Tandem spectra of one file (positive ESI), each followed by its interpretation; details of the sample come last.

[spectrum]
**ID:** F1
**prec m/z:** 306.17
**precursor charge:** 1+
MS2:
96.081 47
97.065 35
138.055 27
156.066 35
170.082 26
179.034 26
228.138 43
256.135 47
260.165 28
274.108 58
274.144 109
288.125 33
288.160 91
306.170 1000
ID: By mass alone: 170.082 C8H12NO3+, 156.066 C7H10NO3+, 138.055 C7H8NO2+, 97.065 C6H9O+, 96.081 C6H10N+. It comes off at 223 s.

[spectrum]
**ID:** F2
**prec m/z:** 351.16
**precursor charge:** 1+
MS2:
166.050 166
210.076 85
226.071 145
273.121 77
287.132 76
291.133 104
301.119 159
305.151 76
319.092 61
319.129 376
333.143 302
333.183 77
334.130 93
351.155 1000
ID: No annotation. It comes off at 225 s.

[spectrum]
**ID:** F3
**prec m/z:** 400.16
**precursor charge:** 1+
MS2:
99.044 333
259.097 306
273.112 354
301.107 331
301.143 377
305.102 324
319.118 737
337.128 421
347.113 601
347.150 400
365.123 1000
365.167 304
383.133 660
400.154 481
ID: By mass alone: 99.044 C5H7O2+. It comes off at 229 s.

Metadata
Source given for the study: environmental samples
Acquired on: Q Exactive
Material: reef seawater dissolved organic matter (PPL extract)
Extract: solid-phase extraction (PPL)
Setting: coral reef, Moorea
Dataset: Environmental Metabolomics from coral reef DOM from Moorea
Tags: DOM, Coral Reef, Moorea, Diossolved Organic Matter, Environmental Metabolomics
